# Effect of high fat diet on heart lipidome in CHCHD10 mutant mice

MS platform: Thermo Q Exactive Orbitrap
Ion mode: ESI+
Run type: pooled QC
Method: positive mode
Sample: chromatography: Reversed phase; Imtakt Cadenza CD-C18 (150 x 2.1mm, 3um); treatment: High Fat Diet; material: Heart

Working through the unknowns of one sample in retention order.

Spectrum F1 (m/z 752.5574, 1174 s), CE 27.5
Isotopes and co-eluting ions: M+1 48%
55.0546 -- 17 <C4H7+>
57.0702 -- 21 <C4H9+>
67.0543 -- 51 <C5H7+>
69.0700 -- 38 <C5H9+>
79.0542 -- 38 <C6H7+>
81.0698 -- 63 <C6H9+>
83.0854 -- 23 <C6H11+>
91.0541 -- 43 <C7H7+>
93.0699 -- 49 <C7H9+>
95.0854 -- 64 <C7H11+>
97.0647 -- 36 <C6H9O+>
97.1011 -- 16 <C7H13+>
105.0697 -- 37 <C8H9+>
107.0854 -- 37 <C8H11+>
109.1010 -- 32 <C8H13+>
117.0697 -- 24 <C9H9+>
119.0854 -- 49 <C9H11+>
121.1010 -- 41 <C9H13+>
129.0544 -- 35 <C6H9O3+>
131.0853 -- 27 <C10H11+>
133.1010 -- 38 <C10H13+>
135.1165 -- 26 <C10H15+>
147.1166 -- 19 <C11H15+>
157.1010 -- 17 <C12H13+>
171.1165 -- 19 <C13H15+>
203.1793 -- 43 <C15H23+>
204.1825 -- 21
269.2257 -- 16 <C20H29+>
294.3149 -- 36 <C20H40N+>
295.3181 -- 28
307.2985 -- 21 <C21H39O+>
308.3026 -- 18
361.2728 -- 94 <C23H37O3+>
362.2764 -- 100
392.2920 -- 64 <C20H43NO4P+>
393.2946 -- 52
Result: Ion formula C43H79NO7P+; adduct and structure open.

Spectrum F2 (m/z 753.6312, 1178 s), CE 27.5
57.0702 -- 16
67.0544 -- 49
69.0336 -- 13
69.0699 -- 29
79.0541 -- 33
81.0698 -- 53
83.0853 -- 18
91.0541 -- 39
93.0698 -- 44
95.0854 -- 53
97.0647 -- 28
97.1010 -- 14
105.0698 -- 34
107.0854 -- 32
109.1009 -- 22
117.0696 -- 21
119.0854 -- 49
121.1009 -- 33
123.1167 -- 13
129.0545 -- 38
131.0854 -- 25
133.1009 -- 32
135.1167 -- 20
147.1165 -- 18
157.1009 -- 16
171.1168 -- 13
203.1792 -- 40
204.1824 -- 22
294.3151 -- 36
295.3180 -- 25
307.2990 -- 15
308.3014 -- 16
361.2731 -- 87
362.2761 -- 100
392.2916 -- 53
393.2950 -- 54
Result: Small ions: 171.1168 C13H15+, 157.1009 C12H13+, 147.1165 C11H15+, 135.1167 C10H15+, 133.1009 C10H13+, 131.0854 C10H11+, 129.0545 C6H9O3+, 123.1167 C9H15+, 121.1009 C9H13+, 119.0854 C9H11+, 117.0696 C9H9+, 109.1009 C8H13+, 107.0854 C8H11+, 105.0698 C8H9+, 97.1010 C7H13+, 97.0647 C6H9O+, 95.0854 C7H11+, 93.0698 C7H9+, 91.0541 C7H7+, 83.0853 C6H11+, 81.0698 C6H9+, 79.0541 C6H7+, 69.0699 C5H9+, 69.0336 C4H5O+, 67.0544 C5H7+, 57.0702 C4H9+. Commonly read as 91.0541 (benzyl or tropylium), though other structures fit. The spectrum may be mixed.

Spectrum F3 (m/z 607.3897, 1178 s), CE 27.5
57.0702 -- 11 <C4H9+>
71.0856 -- 5 <C5H11+>
81.0700 -- 4 <C6H9+>
95.0854 -- 10 <C7H11+>
109.1013 -- 4 <C8H13+>
383.1407 -- 11 <C22H24O4P+>
439.2017 -- 38 <C26H32O4P+>
495.2649 -- 100 <C30H40O4P+>
551.3275 -- 16 <C34H48O4P+ (C4H8 lost)>
Result: C38H56O4P+; most likely C38H55O4P as [M+H]+. No structure assigned.
Structure candidates for C38H55O4P [M+H]+, most likely first: CC(C)(C)c1ccc(OP(=O)(Oc2ccc(C(C)(C)C)cc2C(C)(C)C)Oc2ccc(C(C)(C)C)cc2C(C)(C)C)cc1 (in silico), p=0.16; (2-tert-butylphenyl) bis(2,4-ditert-butylphenyl) phosphate, CC(C)(C)c1ccc(OP(=O)(Oc2ccccc2C(C)(C)C)Oc2ccc(C(C)(C)C)cc2C(C)(C)C)c(C(C)(C)C)c1, p=0.04; something else, p=0.80

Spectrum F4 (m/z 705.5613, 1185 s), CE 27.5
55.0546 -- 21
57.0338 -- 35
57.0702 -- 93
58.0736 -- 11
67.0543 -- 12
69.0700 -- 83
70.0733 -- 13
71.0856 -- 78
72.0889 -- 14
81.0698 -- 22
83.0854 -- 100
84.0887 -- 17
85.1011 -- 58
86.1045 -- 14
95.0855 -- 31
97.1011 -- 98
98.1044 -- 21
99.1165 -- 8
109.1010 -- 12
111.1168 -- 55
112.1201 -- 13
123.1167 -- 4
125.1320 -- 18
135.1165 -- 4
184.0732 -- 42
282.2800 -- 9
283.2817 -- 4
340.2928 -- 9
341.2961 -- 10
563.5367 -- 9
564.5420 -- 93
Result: Ion formula C39H79NO7P+; adduct and structure open. What was isolated is the M+1 isotope of that ion.

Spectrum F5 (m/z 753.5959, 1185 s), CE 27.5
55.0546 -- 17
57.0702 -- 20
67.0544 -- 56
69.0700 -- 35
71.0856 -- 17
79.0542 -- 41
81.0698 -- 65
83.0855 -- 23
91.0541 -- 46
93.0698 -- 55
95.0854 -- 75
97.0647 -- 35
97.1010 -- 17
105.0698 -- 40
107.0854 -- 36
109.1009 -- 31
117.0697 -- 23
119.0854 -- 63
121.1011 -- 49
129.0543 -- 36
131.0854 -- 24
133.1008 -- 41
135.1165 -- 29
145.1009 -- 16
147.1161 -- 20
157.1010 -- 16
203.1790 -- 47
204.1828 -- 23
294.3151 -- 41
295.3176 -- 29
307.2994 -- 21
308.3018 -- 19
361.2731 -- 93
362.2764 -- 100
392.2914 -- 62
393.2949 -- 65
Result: Small ions: 157.1010 C12H13+, 147.1161 C11H15+, 145.1009 C11H13+, 135.1165 C10H15+, 133.1008 C10H13+, 131.0854 C10H11+, 129.0543 C6H9O3+, 121.1011 C9H13+, 119.0854 C9H11+, 117.0697 C9H9+, 109.1009 C8H13+, 107.0854 C8H11+, 105.0698 C8H9+, 97.1010 C7H13+, 97.0647 C6H9O+, 95.0854 C7H11+, 93.0698 C7H9+, 91.0541 C7H7+, 83.0855 C6H11+, 81.0698 C6H9+, 79.0542 C6H7+, 71.0856 C5H11+, 69.0700 C5H9+, 67.0544 C5H7+, 57.0702 C4H9+, 55.0546 C4H7+. Commonly read as 91.0541 (benzyl or tropylium), though other structures fit. Formula candidates: C43H81N2O8+ 0.35. The spectrum may be mixed.

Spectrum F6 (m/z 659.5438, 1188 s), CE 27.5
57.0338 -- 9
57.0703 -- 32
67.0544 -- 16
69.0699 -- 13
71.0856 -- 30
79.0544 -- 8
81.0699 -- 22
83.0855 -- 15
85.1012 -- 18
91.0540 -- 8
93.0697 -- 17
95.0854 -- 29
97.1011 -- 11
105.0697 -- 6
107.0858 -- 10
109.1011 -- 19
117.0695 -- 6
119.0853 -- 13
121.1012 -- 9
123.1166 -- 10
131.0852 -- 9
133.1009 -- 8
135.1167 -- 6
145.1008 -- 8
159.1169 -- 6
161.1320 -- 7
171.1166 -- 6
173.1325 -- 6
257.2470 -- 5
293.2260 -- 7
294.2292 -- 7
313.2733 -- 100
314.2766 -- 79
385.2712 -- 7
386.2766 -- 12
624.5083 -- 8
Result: Best ion formula, uncertain: C41H72NO5+.

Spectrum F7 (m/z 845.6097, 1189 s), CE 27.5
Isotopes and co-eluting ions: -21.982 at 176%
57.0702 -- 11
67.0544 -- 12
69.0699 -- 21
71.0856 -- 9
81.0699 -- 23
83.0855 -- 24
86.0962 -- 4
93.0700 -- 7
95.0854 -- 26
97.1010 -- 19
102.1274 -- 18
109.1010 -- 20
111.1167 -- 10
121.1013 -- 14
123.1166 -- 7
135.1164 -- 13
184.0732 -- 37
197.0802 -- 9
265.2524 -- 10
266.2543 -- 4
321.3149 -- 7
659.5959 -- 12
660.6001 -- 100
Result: Best ion formula, uncertain: C46H87NO10P+. Class: Glycerophospholipids. What was isolated is the M+1 isotope of that ion.

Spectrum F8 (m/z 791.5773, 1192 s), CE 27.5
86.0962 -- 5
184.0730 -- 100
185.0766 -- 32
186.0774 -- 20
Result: Likely the lipid PC O-38:7 (C46H80NO7P, [M+H]+). What was isolated is the M+1 isotope of that ion. The spectrum may be mixed.

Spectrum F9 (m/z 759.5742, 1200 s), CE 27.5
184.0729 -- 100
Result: Tentatively the lipid PC 34:2 (C42H80NO8P, [M+H]+). What was isolated is the M+1 isotope of that ion. The spectrum may be mixed.

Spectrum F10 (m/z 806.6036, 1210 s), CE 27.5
57.0702 -- 6 <C4H9+>
71.0856 -- 7 <C5H11+>
85.1010 -- 5 <C6H13+>
184.0730 -- 100
185.0766 -- 7
Result: Best ion formula, uncertain: C47H85NO7P+. The spectrum may be mixed.

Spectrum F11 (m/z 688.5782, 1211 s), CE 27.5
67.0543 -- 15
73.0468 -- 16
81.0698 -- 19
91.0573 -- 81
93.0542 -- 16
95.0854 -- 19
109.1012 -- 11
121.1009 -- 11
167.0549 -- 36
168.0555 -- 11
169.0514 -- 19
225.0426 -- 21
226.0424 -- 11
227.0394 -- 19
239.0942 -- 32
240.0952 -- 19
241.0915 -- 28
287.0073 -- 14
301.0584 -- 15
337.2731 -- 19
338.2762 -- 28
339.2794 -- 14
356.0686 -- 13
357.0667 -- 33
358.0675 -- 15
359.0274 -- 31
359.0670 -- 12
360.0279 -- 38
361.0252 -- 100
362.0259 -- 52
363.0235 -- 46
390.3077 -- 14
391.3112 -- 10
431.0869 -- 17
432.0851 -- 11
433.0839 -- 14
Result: Small ions: 121.1009 C9H13+, 109.1012 C8H13+, 95.0854 C7H11+, 93.0542 C3H9O3+, 81.0698 C6H9+, 67.0543 C5H7+. The spectrum may be mixed.

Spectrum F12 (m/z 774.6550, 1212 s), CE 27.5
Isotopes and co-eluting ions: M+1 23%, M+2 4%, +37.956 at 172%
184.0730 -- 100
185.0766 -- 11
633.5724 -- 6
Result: [M+H]+ of SM 39:1;O2, C44H89N2O6P. What was isolated is the M+1 isotope of that ion.

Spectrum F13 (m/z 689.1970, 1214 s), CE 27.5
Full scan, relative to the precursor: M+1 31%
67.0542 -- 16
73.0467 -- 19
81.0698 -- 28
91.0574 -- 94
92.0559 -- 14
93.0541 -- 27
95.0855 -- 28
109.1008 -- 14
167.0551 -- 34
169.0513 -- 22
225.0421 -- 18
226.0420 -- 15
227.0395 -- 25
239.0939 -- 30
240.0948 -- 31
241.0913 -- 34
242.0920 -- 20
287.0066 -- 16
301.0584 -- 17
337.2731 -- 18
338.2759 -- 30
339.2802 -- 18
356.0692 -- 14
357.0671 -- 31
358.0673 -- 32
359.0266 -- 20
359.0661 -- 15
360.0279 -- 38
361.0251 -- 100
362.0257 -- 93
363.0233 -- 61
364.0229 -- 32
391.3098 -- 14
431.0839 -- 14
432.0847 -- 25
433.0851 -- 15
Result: Small ions: 109.1008 C8H13+, 95.0855 C7H11+, 93.0541 C3H9O3+, 81.0698 C6H9+, 67.0542 C5H7+.

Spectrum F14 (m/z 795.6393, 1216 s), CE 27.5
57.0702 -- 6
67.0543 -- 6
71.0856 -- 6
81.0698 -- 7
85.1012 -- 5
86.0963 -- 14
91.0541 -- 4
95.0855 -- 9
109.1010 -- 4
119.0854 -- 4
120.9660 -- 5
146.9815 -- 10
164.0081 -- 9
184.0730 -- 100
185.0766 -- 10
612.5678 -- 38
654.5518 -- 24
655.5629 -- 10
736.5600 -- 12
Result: Small ions: 95.0855 C7H11+, 86.0963 C5H12N+, 81.0698 C6H9+, 71.0856 C5H11+, 67.0543 C5H7+, 57.0702 C4H9+. The spectrum may be mixed.

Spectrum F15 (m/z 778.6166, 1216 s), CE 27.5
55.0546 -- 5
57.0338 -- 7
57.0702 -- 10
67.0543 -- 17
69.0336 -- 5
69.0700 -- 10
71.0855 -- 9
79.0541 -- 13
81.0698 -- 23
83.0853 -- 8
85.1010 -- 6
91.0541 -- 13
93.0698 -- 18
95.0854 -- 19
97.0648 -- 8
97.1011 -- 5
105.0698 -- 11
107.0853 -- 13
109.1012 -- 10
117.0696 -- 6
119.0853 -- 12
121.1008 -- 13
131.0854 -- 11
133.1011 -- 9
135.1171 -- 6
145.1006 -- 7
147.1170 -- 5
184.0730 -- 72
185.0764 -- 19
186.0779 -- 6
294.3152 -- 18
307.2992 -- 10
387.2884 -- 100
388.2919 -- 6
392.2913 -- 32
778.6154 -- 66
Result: Small ions: 145.1006 C11H13+, 135.1171 C10H15+, 133.1011 C10H13+, 131.0854 C10H11+, 121.1008 C9H13+, 119.0853 C9H11+, 117.0696 C9H9+, 109.1012 C8H13+, 107.0853 C8H11+, 105.0698 C8H9+, 97.0648 C6H9O+, 95.0854 C7H11+, 93.0698 C7H9+, 91.0541 C7H7+, 85.1010 C6H13+, 83.0853 C6H11+, 81.0698 C6H9+, 79.0541 C6H7+, 71.0855 C5H11+, 69.0700 C5H9+, 67.0543 C5H7+, 57.0702 C4H9+, 57.0338 C3H5O+, 55.0546 C4H7+. The spectrum may be mixed.

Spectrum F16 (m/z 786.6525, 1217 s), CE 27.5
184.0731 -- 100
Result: Likely the lipid SM 40:2;O2 (C45H89N2O6P, [M+H]+). What was isolated is the M+1 isotope of that ion. The spectrum may be mixed.
